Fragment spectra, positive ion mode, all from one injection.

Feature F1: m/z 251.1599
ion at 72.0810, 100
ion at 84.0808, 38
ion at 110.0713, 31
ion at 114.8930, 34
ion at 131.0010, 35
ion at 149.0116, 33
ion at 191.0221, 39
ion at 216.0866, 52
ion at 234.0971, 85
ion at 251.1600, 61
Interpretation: C10H23N2O5+; most likely C10H22N2O5 as [M+H]+. No structure assigned. RT 0.2 min.

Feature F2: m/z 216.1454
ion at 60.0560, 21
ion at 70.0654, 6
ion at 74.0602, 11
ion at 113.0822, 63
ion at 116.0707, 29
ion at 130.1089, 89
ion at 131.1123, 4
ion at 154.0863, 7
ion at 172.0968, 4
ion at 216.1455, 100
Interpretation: C8H18N5O2+; most likely C8H17N5O2 as [M+H]+. No structure assigned. RT 0.3 min.
Fragment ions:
  70.0654 C4H8N+ loss of C4H10N4O2
  74.0602 C3H8NO+ loss of C5H10N4O
  113.0822 C4H9N4+ loss of C4H9NO2
  116.0707 C5H10NO2+ loss of C3H8N4
  216.1455 C8H18N5O2+ precursor

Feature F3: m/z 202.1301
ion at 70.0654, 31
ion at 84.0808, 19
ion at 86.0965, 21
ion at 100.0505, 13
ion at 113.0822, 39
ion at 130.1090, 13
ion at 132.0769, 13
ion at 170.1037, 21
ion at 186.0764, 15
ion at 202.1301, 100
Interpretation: Ion formula probably C7H16N5O2+. This ion alone may not settle the call. RT 0.3 min.
Fragment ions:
  70.0654 C4H8N+ loss of C3H8N4O2
  84.0808 C5H10N+ loss of C2H6N4O2
  86.0965 C5H12N+ loss of C2H4N4O2
  100.0505 C3H6N3O+ loss of C4H10N2O
  113.0822 C4H9N4+ loss of C3H7NO2
  132.0769 C4H10N3O2+ loss of C3H6N2
  170.1037 C6H12N5O+ loss of CH4O
  202.1301 C7H16N5O2+ precursor

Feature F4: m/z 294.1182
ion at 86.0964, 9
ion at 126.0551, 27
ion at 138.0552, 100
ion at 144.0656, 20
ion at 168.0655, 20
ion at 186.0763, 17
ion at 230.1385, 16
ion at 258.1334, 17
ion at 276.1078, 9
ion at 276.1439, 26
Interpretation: [M+H]+ of C11H19NO8; best candidate, uncertain: N-Acetylmuramic Acid, CC(=O)NC1C(O)OC(CO)C(O)C1OC(C)C(=O)O. RT 0.4 min.
Fragment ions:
  86.0964 C5H12N+
  126.0551 C6H8NO2+ loss of C5H12O6
  138.0552 C7H8NO2+ loss of C4H12O6
  144.0656 C6H10NO3+ loss of C5H10O5
  168.0655 C8H10NO3+ loss of C3H10O5
  186.0763 C8H12NO4+ loss of C3H8O4
  276.1078 C11H18NO7+ loss of H2O
Candidates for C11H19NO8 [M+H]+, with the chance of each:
  N-Acetylmuramic Acid, CC(=O)NC1C(O)OC(CO)C(O)C1OC(C)C(=O)O, p=69%
  something else, p=31%

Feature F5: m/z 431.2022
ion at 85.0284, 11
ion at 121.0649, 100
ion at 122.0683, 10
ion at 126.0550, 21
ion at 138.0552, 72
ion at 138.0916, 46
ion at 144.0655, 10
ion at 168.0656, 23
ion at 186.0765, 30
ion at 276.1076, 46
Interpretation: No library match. Formula candidates: C19H31N2O9+ 0.75. If C19H31N2O9+: peaks explained: 276.1076 C11H18NO7+, 186.0765 C8H12NO4+, 168.0656 C8H10NO3+, 144.0655 C6H10NO3+, 138.0916 C8H12NO+, 138.0552 C7H8NO2+, 126.0550 C6H8NO2+, 121.0649 C8H9O+, 85.0284 C4H5O2+. RT 0.4 min.

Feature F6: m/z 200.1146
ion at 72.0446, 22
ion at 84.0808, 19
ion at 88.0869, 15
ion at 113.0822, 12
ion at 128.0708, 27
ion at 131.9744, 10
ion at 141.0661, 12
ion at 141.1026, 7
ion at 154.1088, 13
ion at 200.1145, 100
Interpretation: Ion formula probably C7H14N5O2+. RT 0.4 min.
Fragment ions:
  72.0446 C3H6NO+ loss of C4H8N4O
  84.0808 C5H10N+ loss of C2H4N4O2
  88.0869 C3H10N3+ loss of C4H4N2O2
  113.0822 C4H9N4+ loss of C3H5NO2
  141.0661 C6H9N2O2+ loss of CH5N3
  154.1088 C6H12N5+ loss of CH2O2
  200.1145 C7H14N5O2+ precursor

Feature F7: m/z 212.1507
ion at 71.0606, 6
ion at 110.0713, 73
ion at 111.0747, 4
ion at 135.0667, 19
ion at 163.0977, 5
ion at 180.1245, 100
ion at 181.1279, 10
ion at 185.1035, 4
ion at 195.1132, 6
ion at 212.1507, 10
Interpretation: C9H18N5O+; most likely C9H17N5O as [M+H]+. No structure assigned. RT 0.5 min.
Fragment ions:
  71.0606 C3H7N2+ loss of C6H11N3O
  110.0713 C5H8N3+ loss of C4H10N2O
  135.0667 C6H7N4+ loss of C3H11NO
  163.0977 C8H11N4+ loss of CH7NO
  180.1245 C8H14N5+ loss of CH4O
  212.1507 C9H18N5O+ precursor

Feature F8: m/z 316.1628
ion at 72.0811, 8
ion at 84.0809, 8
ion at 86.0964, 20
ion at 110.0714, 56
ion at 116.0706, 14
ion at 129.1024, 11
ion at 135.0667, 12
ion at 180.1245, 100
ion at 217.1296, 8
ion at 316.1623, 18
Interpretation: Ion formula probably C15H23N3NaO3+. This ion alone may not settle the call. RT 0.6 min.

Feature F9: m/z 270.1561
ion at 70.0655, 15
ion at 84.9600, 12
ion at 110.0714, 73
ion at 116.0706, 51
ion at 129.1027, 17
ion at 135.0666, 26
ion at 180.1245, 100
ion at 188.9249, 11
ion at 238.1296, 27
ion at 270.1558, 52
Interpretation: Ion formula probably C11H20N5O3+. RT 0.6 min.
Fragment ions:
  70.0655 C4H8N+
  110.0714 C5H8N3+ loss of C6H12N2O3
  116.0706 C5H10NO2+ loss of C6H10N4O
  129.1027 C6H13N2O+ loss of C5H7N3O2
  135.0666 C6H7N4+ loss of C5H13NO3
  180.1245 C8H14N5+ loss of C3H6O3
  238.1296 C10H16N5O2+ loss of CH4O
  270.1558 C11H20N5O3+ precursor

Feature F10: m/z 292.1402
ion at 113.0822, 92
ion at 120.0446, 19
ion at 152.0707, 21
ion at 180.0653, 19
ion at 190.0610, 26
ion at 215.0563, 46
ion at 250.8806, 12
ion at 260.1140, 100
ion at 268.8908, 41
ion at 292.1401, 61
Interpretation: Ion formula probably C12H22NO7+. A better scan would help confirm this. RT 0.7 min.

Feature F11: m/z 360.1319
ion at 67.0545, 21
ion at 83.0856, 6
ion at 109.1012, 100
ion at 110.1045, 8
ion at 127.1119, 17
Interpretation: C12H26NO9S+; most likely C12H22O9S as [M+NH4]+. No structure assigned. This ion alone may not settle the call. RT 1.2 min.
Fragment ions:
  67.0545 C5H7+
  83.0856 C6H11+
  109.1012 C8H13+
  127.1119 C8H15O+

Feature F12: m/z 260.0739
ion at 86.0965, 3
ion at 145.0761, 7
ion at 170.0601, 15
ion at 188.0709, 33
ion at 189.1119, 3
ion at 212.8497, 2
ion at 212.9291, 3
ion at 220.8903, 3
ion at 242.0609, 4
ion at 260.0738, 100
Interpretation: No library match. Formula candidates: C14H14NO2S+ 0.81. If C14H14NO2S+: fragment formulas: 188.0709 C11H10NO2+, 170.0601 C11H8NO+. RT 1.9 min.

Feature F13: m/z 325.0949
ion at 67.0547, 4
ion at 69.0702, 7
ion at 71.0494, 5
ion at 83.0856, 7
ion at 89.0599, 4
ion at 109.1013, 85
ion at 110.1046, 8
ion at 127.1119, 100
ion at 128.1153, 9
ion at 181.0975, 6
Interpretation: Ion formula probably C13H17N4O4S+. This ion alone may not settle the call. RT 2.4 min.

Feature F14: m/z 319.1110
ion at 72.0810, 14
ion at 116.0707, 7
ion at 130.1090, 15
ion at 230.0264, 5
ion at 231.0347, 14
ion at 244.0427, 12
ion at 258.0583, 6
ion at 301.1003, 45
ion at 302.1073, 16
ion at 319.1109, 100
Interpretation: Ion formula probably C16H19N2O3S+. RT 2.4 min.
Fragment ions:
  72.0810 C4H10N+
  116.0707 C5H10NO2+
  230.0264 C12H8NO2S+ loss of C4H11NO
  231.0347 C12H9NO2S+•
  244.0427 C13H10NO2S+ loss of C3H9NO
  258.0583 C14H12NO2S+ loss of C2H7NO
  301.1003 C16H17N2O2S+ loss of H2O
  319.1109 C16H19N2O3S+ precursor

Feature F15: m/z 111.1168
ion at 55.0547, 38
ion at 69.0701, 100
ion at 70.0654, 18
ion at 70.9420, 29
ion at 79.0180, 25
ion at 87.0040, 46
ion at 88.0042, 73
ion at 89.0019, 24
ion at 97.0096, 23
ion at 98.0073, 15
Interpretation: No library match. Formula: undetermined. Mass differences fit C3H6 to 69.0701, C4H8 to 55.0547. By mass alone: 69.0701 C5H9+, 55.0547 C4H7+. RT 2.5 min.

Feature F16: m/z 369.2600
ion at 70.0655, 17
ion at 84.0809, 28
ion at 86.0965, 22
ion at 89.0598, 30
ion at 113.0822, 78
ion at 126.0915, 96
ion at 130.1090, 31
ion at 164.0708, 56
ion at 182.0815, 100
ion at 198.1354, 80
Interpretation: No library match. Formula: undetermined. By mass alone: 126.0915 C7H12NO+, 113.0822 C4H9N4+, 89.0598 C4H9O2+, 86.0965 C5H12N+, 84.0809 C5H10N+, 70.0655 C4H8N+. RT 2.7 min.

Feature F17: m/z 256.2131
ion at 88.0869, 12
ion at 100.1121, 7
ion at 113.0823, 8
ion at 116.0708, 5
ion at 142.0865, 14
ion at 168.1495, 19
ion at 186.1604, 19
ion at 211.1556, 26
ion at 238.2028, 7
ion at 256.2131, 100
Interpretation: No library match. Formula candidates: C12H26N5O+ 0.84. If right, neutral C12H25N5O, [M+H]+. If C12H26N5O+: peaks explained: 238.2028 C12H24N5+, 211.1556 C10H19N4O+, 186.1604 C9H20N3O+, 168.1495 C9H18N3+, 113.0823 C4H9N4+, 100.1121 C6H14N+, 88.0869 C3H10N3+. Mass differences fit H2O to 238.2028, C2H7N to 211.1556. RT 2.9 min.

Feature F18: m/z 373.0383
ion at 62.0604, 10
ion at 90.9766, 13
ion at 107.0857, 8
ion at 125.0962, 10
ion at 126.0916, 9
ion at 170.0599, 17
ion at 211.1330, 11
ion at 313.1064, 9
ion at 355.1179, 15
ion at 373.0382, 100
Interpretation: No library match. Formula: undetermined. By mass alone: 126.0916 C7H12NO+, 125.0962 C8H13O+, 107.0857 C8H11+, 62.0604 C2H8NO+. RT 3.3 min.

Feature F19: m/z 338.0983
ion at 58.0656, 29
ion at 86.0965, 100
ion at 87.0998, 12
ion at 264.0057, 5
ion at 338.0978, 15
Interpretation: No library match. Formula candidates: C14H16N3O7+ 0.83. If right, neutral C14H15N3O7, [M+H]+. By mass alone: 86.0965 C5H12N+, 58.0656 C3H8N+. RT 3.5 min.

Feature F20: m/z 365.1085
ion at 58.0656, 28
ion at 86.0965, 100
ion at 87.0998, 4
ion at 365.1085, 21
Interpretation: C18H22ClN2O2S+; most likely C18H21ClN2O2S as [M+H]+. No structure assigned. RT 3.5 min.
Fragment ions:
  58.0656 C3H8N+
  86.0965 C5H12N+
  365.1085 C18H22ClN2O2S+ precursor
Candidates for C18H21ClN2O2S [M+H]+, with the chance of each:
  COc1c(O)ccc2c1N(CCCN(C)C)c1cc(Cl)ccc1S2, p=12%
  CCN(CC)CC(=O)Nc1sc(C)cc1C(=O)c1ccc(Cl)cc1, p=9%
  COc1ccc2c(c1)S(=O)c1ccc(Cl)cc1N2CCCN(C)C, p=7%
  COc1cc(O)cc2c1N(CCCN(C)C)c1cc(Cl)ccc1S2, p=7%
  something else, p=65%

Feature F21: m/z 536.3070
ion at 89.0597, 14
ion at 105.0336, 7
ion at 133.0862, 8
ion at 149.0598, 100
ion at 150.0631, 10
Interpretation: [M+NH4]+ of C25H42O11; best candidate, uncertain: O=C(OCCOCCOCCOCCOCCOCCOCCOCCOCCO)c1ccccc1. RT 3.7 min.
Fragment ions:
  89.0597 C4H9O2+
  105.0336 C7H5O+
  133.0862 C6H13O3+
  149.0598 C9H9O2+
Candidates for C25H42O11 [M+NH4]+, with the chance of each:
  O=C(OCCOCCOCCOCCOCCOCCOCCOCCOCCO)c1ccccc1, p=68%
  something else, p=32%

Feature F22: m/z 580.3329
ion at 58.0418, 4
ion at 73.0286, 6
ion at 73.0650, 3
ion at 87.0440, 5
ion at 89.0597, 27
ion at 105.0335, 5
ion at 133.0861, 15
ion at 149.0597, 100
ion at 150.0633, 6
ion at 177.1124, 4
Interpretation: [M+NH4]+ of C27H46O12, probably O=C(OCCOCCOCCOCCOCCOCCOCCOCCOCCOCCO)c1ccccc1. RT 3.7 min.
Fragment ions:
  73.0286 C3H5O2+
  87.0440 C4H7O2+
  89.0597 C4H9O2+
  105.0335 C7H5O+ benzoyl
  133.0861 C6H13O3+
  149.0597 C9H9O2+
  177.1124 C8H17O4+
Candidates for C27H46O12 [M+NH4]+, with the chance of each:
  O=C(OCCOCCOCCOCCOCCOCCOCCOCCOCCOCCO)c1ccccc1, p=70%
  something else, p=30%

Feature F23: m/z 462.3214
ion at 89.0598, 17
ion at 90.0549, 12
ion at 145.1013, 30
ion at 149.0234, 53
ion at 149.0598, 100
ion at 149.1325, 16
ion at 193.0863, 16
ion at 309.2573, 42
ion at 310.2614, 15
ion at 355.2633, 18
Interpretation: Ion formula probably C27H44NO5+. RT 4.3 min.
Fragment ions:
  90.0549 C3H8NO2+
  145.1013 C11H13+
  149.0234 C8H5O3+
  149.0598 C9H9O2+
  149.1325 C11H17+
  193.0863 C11H13O3+
  309.2573 C23H33+ loss of C4H11NO5
  355.2633 C24H35O2+ loss of C3H9NO3

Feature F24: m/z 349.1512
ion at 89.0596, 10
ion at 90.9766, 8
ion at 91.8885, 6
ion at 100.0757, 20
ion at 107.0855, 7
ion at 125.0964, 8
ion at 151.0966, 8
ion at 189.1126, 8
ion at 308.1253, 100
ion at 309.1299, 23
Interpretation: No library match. Formula: undetermined. By mass alone: 151.0966 C6H15O4+, 125.0964 C8H13O+, 107.0855 C8H11+, 100.0757 C5H10NO+, 89.0596 C4H9O2+. RT 4.6 min.

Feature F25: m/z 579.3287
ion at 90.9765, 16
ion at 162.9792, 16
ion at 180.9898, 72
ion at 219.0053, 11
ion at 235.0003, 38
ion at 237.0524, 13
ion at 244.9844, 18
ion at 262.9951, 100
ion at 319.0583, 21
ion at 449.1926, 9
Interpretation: C28H52O10P+; most likely C28H51O10P as [M+H]+. No structure assigned. RT 6.7 min.
Fragment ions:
  162.9792 C4H4O5P+
  180.9898 C4H6O6P+
  219.0053 C7H8O6P+
  235.0003 C7H8O7P+
  237.0524 C8H14O6P+
  244.9844 C8H6O7P+
  262.9951 C8H8O8P+
  449.1926 C20H34O9P+ loss of C8H18O
Candidates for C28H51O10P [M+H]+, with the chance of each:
  CCCCOC(=O)CC(C(=O)OCCCC)P(=O)(OCCCC)C(CC(=O)OCCCC)C(=O)OCCCC (in silico), p=18%
  something else, p=82%

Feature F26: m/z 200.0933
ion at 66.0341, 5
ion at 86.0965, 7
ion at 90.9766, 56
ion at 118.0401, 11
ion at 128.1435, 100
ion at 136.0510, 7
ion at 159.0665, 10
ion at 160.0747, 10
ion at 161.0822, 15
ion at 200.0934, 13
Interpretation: Ion formula probably C10H10N5+. The call may need more than this one scan. Much of the strong signal is not assigned to this ion. RT 8.3 min.

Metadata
Species: Homo sapiens
MS platform: Q Exactive
Sample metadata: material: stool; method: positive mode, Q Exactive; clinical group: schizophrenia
Title: Schizophrenia and aging study
